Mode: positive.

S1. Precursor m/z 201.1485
[184.133,30] [182.118,4] [159.969,4] [156.175,8] [149.985,5] [131.974,11]
[126.091,5] [123.117,48](C9H15+ loss of C2H6O3) [95.085,9](C7H11+ loss of C4H10O3) [86.096,7] [85.065,11](C5H9O+ loss of C6H12O2) [84.960,5]
[84.081,4] [83.086,62](C6H11+ loss of C5H10O3) [81.070,100](C6H9+ loss of C5H12O3) [79.054,4](C6H7+ loss of C5H14O3) [71.050,5](C4H7O+ loss of C7H14O2) [69.070,5](C5H9+ loss of C6H12O3)
[67.055,17](C5H7+ loss of C6H14O3) [61.029,4](C2H5O2+ loss of C9H16O) [59.050,10](C3H7O+ loss of C8H14O2) [57.070,6](C4H9+ loss of C7H12O3) [57.034,8](C3H5O+ loss of C8H16O2) [56.965,6]
[55.055,28](C4H7+ loss of C7H14O3)
Call: Likely formula C11H20O3 ([M+H]+, ion C11H21O3+). RT = 4.3 min

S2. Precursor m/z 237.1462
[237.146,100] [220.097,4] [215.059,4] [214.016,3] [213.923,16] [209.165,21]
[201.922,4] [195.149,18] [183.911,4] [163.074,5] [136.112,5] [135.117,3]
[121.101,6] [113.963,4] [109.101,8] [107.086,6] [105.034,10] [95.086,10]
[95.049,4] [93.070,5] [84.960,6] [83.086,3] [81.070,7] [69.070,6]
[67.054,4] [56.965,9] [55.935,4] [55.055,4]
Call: Ion formula C12H22NaO3+; adduct and structure open. This ion alone may not settle the call. RT = 4.3 min

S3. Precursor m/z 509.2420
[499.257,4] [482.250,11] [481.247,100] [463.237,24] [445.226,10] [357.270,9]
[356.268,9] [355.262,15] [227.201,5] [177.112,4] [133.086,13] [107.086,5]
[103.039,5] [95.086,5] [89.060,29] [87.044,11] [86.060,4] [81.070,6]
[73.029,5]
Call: Neutral losses: CO to 481.247, CH2O2 to 463.237. Fragments with one fitting formula: 89.060 C4H9O2+, 87.044 C4H7O2+, 81.070 C6H9+, 73.029 C3H5O2+. Possible markers: 89.060 (polyethylene glycol unit). Tentative formulas, best first: C24H37N4O6S+ (92% of fragment height). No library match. RT = 4.3 min

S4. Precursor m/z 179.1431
[179.143,96](C12H19O+ (precursor)) [175.027,9] [174.985,100] [162.091,7] [161.133,98](C12H17+ loss of H2O) [156.974,8]
[135.117,36](C10H15+ loss of C2H4O) [133.101,31] [123.080,7](C8H11O+ loss of C4H8) [121.101,18](C9H13+ loss of C3H6O) [119.086,51](C9H11+ loss of C3H8O) [116.002,16]
[109.101,7](C8H13+ loss of C4H6O) [107.086,16](C8H11+ loss of C4H8O) [105.070,25](C8H9+ loss of C4H10O) [97.991,18] [95.086,46](C7H11+ loss of C5H8O) [93.070,22](C7H9+ loss of C5H10O)
[91.054,19](C7H7+ loss of C5H12O) [84.960,11] [83.049,8](C5H7O+ loss of C7H12) [81.070,32](C6H9+ loss of C6H10O) [79.054,12](C6H7+ loss of C6H12O) [69.070,9](C5H9+ loss of C7H10O)
[67.055,14](C5H7+ loss of C7H12O) [57.034,7](C3H5O+ loss of C9H14) [56.965,49] [55.055,7](C4H7+ loss of C8H12O)
Call: Ion formula C12H19O+; adduct and structure open. RT = 4.3 min

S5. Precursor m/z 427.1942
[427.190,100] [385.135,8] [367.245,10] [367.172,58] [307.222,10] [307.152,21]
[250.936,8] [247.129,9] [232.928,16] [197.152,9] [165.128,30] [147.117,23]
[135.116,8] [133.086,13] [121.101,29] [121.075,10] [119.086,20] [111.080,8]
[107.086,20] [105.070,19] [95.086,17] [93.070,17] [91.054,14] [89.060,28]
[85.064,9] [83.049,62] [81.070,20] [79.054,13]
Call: Fragments with one fitting formula: 165.128 C11H17O+, 147.117 C11H15+, 121.101 C9H13+, 119.086 C9H11+, 107.086 C8H11+, 105.070 C8H9+, 95.086 C7H11+, 93.070 C7H9+, 91.054 C7H7+, 89.060 C4H9O2+, 83.049 C5H7O+, 81.070 C6H9+, 79.054 C6H7+. Possible markers: 91.054 (benzyl or tropylium), 89.060 (polyethylene glycol unit). Tentative formulas, best first: C19H32NaO9+ (85% of fragment height). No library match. RT = 4.3 min

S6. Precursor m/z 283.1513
[283.151,100](C13H24NaO5+ (precursor)) [223.131,10](C11H20NaO3+ loss of C2H4O2) [201.148,6](C11H21O3+ loss of C2H3NaO2) [177.112,2](C8H17O4+ loss of C5H7NaO) [141.127,2](C9H17O+ loss of C4H7NaO4) [135.117,1](C10H15+ loss of C3H9NaO5)
[133.086,13] [123.117,13](C9H15+ loss of C4H9NaO5) [121.101,2](C9H13+ loss of C4H11NaO5) [109.101,1](C8H13+ loss of C5H11NaO5) [107.085,1](C8H11+ loss of C5H13NaO5) [97.101,2](C7H13+ loss of C6H11NaO5)
[95.085,2](C7H11+ loss of C6H13NaO5) [93.070,1](C7H9+ loss of C6H15NaO5) [89.060,30](C4H9O2+ loss of C9H15NaO3) [85.065,2](C5H9O+ loss of C8H15NaO4) [84.960,1] [83.086,12](C6H11+)
[83.010,3](C2H4NaO2+) [81.070,9](C6H9+) [71.086,1](C5H11+) [69.070,2](C5H9+) [67.055,2](C5H7+) [57.070,2](C4H9+)
[55.055,3](C4H7+)
Call: Ion formula probably C13H24NaO5+. RT = 4.3 min

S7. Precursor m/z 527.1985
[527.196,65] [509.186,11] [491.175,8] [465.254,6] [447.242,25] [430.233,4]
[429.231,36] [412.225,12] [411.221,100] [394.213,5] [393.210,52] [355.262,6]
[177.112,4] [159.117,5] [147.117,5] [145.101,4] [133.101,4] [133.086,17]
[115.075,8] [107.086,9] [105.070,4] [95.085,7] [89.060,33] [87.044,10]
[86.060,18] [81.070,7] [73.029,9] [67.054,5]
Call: Neutral losses: SO3 to 447.242. Fragments with one fitting formula: 159.117 C12H15+, 147.117 C11H15+, 115.075 C6H11O2+, 107.086 C8H11+, 95.085 C7H11+, 89.060 C4H9O2+, 87.044 C4H7O2+, 86.060 C4H8NO+, 81.070 C6H9+, 73.029 C3H5O2+. Possible markers: 89.060 (polyethylene glycol unit). Tentative formulas, best first: C23H35N4O6S2+ (89% of fragment height). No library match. RT = 4.3 min

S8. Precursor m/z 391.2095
[391.207,10](C20H32NaO6+ (precursor)) [373.275,9] [355.263,47] [337.251,8] [221.115,19](C11H18NaO3+ loss of C9H14O3) [175.148,6](C13H19+)
[167.034,9](C8H7O4+) [161.132,9](C12H17+) [159.117,14](C12H15+) [149.023,100](C8H5O3+) [147.117,8](C11H15+) [145.101,9](C11H13+)
[135.117,8](C10H15+) [133.101,9] [129.091,9](C7H13O2+) [121.101,8](C9H13+) [119.086,7](C9H11+) [109.101,10](C8H13+)
[107.086,8](C8H11+) [105.070,6](C8H9+) [95.086,9](C7H11+) [93.070,8](C7H9+) [89.060,9](C4H9O2+) [85.065,5](C5H9O+)
[81.070,13](C6H9+) [71.086,12](C5H11+) [67.054,6](C5H7+) [57.070,11](C4H9+)
Call: Likely formula C20H32O6 ([M+Na]+, ion C20H32NaO6+). RT = 4.4 min

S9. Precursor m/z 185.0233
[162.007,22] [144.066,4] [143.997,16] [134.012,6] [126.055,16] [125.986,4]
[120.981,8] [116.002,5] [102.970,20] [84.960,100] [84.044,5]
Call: Reads as calcium adduct ion (CaC5H9N2O3+). RT = 4.3 min

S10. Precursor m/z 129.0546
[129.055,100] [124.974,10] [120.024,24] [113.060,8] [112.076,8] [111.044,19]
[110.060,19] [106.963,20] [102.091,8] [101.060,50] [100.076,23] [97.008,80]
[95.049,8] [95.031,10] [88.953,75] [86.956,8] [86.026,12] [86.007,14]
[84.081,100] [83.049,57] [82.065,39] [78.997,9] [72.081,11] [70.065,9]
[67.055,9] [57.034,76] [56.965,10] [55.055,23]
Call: Neutral losses: H2O to 111.044, CO to 101.060, CH2O2 to 83.049, C2H2O3 to 55.055. Fragments with one fitting formula: 113.060 C6H9O2+, 111.044 C6H7O2+, 101.060 C5H9O2+, 95.049 C6H7O+, 83.049 C5H7O+, 67.055 C5H7+, 57.034 C3H5O+, 55.055 C4H7+. No confident formula. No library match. RT = 4.3 min

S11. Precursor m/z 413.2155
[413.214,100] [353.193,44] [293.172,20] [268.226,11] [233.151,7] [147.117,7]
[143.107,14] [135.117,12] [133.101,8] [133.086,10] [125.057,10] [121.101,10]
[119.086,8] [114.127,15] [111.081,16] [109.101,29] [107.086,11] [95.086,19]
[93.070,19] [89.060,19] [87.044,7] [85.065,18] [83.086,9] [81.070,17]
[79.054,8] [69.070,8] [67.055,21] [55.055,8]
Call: Neutral losses: C2H4O2 to 353.193, C6H12O6 to 233.151. Fragments with one fitting formula: 147.117 C11H15+, 143.107 C8H15O2+, 135.117 C10H15+, 121.101 C9H13+, 119.086 C9H11+, 114.127 C7H16N+, 111.081 C7H11O+, 109.101 C8H13+, 107.086 C8H11+, 95.086 C7H11+, 93.070 C7H9+, 89.060 C4H9O2+, 87.044 C4H7O2+, 85.065 C5H9O+, 83.086 C6H11+, 81.070 C6H9+, 79.054 C6H7+, 69.070 C5H9+, 67.055 C5H7+, 55.055 C4H7+. Possible markers: 89.060 (polyethylene glycol unit). No confident formula. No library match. RT = 4.3 min

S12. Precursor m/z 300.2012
[283.241,8] [283.175,32](C12H27O7+ loss of NH3) [177.112,14] [175.148,4] [161.132,5] [159.117,4]
[147.117,6](C11H15+ loss of CH15NO7) [135.117,4](C10H15+ loss of C2H15NO7) [133.086,53] [123.117,6](C9H15+ loss of C3H15NO7) [121.101,7](C9H13+ loss of C3H17NO7) [109.101,6](C8H13+ loss of C4H17NO7)
[107.085,4](C8H11+ loss of C4H19NO7) [105.070,4](C8H9+ loss of C4H21NO7) [95.085,11](C7H11+) [93.070,7](C7H9+) [89.060,100](C4H9O2+) [86.096,5]
[84.081,4] [81.070,11](C6H9+) [69.070,4](C5H9+) [67.055,7](C5H7+)
Call: [M+NH4]+ of C12H26O7, probably Hexaethylene glycol, OCCOCCOCCOCCOCCOCCO. RT = 4.4 min.
Possible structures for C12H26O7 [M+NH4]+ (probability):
Hexaethylene glycol, OCCOCCOCCOCCOCCOCCO (0.87)
not listed (0.13)

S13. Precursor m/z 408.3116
[389.268,14] [385.139,14] [372.260,28] [371.258,46] [355.263,100](C24H35O2+ loss of 2 H2O + NH3) [354.251,26]
[353.248,49] [335.237,21] [326.256,28] [325.252,53](C23H33O+ loss of CH9NO3) [308.244,14] [307.241,20](C23H31+ loss of CH11NO4)
[213.164,34](C16H21+ loss of C8H21NO4) [199.147,17](C15H19+) [161.132,14](C12H17+) [159.117,25](C12H15+) [157.101,15](C12H13+) [147.117,28](C11H15+)
[145.101,26](C11H13+) [133.101,17] [121.101,14](C9H13+) [119.085,17](C9H11+) [109.101,22](C8H13+) [107.086,28](C8H11+)
[105.070,14](C8H9+) [95.086,25](C7H11+) [93.070,16](C7H9+) [81.070,24](C6H9+)
Call: Likely formula C24H38O4 ([M+NH4]+, ion C24H42NO4+). Likely class: Steroids and steroid derivatives. RT = 4.3 min.
Possible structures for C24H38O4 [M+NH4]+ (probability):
Apocholic acid, CC(CCC(=O)O)C1CCC2=C3CCC4CC(O)CCC4(C)C3CC(O)C21C (0.30)
not listed (0.70)

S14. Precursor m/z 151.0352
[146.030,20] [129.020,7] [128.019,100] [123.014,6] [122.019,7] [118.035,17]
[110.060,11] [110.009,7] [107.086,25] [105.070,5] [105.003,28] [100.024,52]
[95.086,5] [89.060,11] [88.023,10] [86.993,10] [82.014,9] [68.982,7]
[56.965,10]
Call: Reads as magnesium adduct ion (MgC5H7N2O2+). RT = 4.3 min

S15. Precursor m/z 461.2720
[461.272,100](C21H42NaO9+ (precursor)) [390.254,6] [389.251,77](C18H38NaO7+ loss of C3H4O2) [329.193,3](C15H30NaO6+ loss of C6H12O3) [133.086,5] [89.060,11](C4H9O2+)
Call: Likely formula C21H42O9 ([M+Na]+, ion C21H42NaO9+). A better scan would help confirm this. RT = 4.2 min.
Possible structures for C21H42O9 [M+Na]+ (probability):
CCCCCCOCCOCCOCCOCCOCCOCCOCCC(=O)O (0.31)
CC(O)COC(C)COC(C)COC(C)COC(C)COC(C)COCCC(=O)O (0.14)
not listed (0.55)

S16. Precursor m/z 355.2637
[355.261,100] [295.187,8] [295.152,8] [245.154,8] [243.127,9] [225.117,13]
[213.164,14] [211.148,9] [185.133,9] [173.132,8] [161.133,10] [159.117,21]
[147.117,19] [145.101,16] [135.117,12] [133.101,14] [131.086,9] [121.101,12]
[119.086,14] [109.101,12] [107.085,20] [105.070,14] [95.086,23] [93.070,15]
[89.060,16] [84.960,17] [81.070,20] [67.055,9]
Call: Fragments with one fitting formula: 173.132 C13H17+, 161.133 C12H17+, 159.117 C12H15+, 147.117 C11H15+, 145.101 C11H13+, 135.117 C10H15+, 131.086 C10H11+, 121.101 C9H13+, 119.086 C9H11+, 109.101 C8H13+, 107.085 C8H11+, 105.070 C8H9+, 95.086 C7H11+, 93.070 C7H9+, 89.060 C4H9O2+, 81.070 C6H9+, 67.055 C5H7+. Possible markers: 89.060 (polyethylene glycol unit). No confident formula. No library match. RT = 4.3 min

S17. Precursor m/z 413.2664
[413.266,100](C24H38NaO4+ (precursor)) [353.194,30] [339.267,12](C22H36NaO+ loss of C2H2O3) [293.171,21](C15H26NaO4+ loss of C9H12) [268.227,9] [215.179,8](C16H23+ loss of C8H15NaO4)
[201.164,12](C15H21+) [175.149,11](C13H19+) [161.132,10](C12H17+) [159.117,8](C12H15+) [149.132,10](C11H17+) [147.117,11](C11H15+)
[135.117,17](C10H15+) [133.101,12] [121.101,14](C9H13+) [119.086,11](C9H11+) [114.128,19] [111.080,12](C7H11O+)
[109.101,16](C8H13+) [107.086,13](C8H11+) [105.070,10](C8H9+) [95.085,20](C7H11+) [93.070,17](C7H9+) [89.060,10]
[85.065,13](C5H9O+) [81.070,21](C6H9+) [76.040,18] [67.055,16](C5H7+)
Call: Ion formula probably C24H38NaO4+. RT = 4.3 min.
Possible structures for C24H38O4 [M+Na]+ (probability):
3a,7k-chenodeoxy-cholic-acid, CC(CCC(=O)O)C1CCC2C3C(=O)CC4CC(O)CCC4(C)C3CCC12C (0.26)
not listed (0.74)

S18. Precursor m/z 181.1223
[181.122,100](C11H17O2+ (precursor)) [176.981,12] [175.984,2] [174.985,4] [164.106,3] [163.112,20](C11H15O+ loss of H2O)
[162.136,4] [154.086,2] [145.101,6](C11H13+ loss of 2 H2O) [139.076,4](C8H11O2+ loss of C3H6) [136.076,2] [135.117,24](C10H15+ loss of CH2O2)
[134.997,4] [129.979,3] [123.080,3](C8H11O+ loss of C3H6O) [121.101,9](C9H13+ loss of C2H4O2) [119.085,2](C9H11+ loss of C2H6O2) [116.986,3]
[111.968,7] [107.086,12](C8H11+ loss of C3H6O2) [98.975,2] [95.086,8](C7H11+ loss of C4H6O2) [93.070,4](C7H9+ loss of C4H8O2) [84.960,3]
[81.070,5](C6H9+ loss of C5H8O2) [69.070,3](C5H9+ loss of C6H8O2) [56.965,8] [55.055,2](C4H7+ loss of C7H10O2)
Call: Tentatively Dihydroactinidiolide, CC1(C)CCCC2(C)OC(=O)C=C12 or a related isomer (C11H16O2, [M+H]+). RT = 4.3 min.
Possible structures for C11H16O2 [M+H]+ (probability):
Dihydroactinidiolide, CC1(C)CCCC2(C)OC(=O)C=C12 (0.49)
not listed (0.51)

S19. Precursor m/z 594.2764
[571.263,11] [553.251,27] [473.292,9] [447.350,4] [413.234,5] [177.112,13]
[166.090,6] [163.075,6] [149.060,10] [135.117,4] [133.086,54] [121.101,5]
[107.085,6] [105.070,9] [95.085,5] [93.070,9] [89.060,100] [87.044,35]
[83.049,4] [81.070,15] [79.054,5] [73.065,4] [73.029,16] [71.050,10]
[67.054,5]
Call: Tentative formulas, best first: C26H44NO14+ (89% of fragment height); C27H48NO9S2+ (96% of fragment height). Top candidate: [M+NH4]+ of C26H40O14. If C26H44NO14+: main product ions: 553.251 C24H41O14+, 413.234 C25H33O5+, 177.112 C8H17O4+, 163.075 C10H11O2+, 149.060 C9H9O2+, 135.117 C10H15+, 121.101 C9H13+, 107.085 C8H11+, 105.070 C8H9+, 95.085 C7H11+, 93.070 C7H9+, 89.060 C4H9O2+, 87.044 C4H7O2+, 83.049 C5H7O+, 81.070 C6H9+, 79.054 C6H7+, 73.065 C4H9O+, 73.029 C3H5O2+, 71.050 C4H7O+, 67.054 C5H7+. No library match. RT = 4.2 min

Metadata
Organism: Homo sapiens
Instrument: Q Exactive
Study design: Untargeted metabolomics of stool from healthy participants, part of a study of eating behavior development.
Sample metadata: extract: ethanol-water (9:1); material: stool; clinical group: healthy; method: C18 RP-UHPLC, Q Exactive, positive mode
Study: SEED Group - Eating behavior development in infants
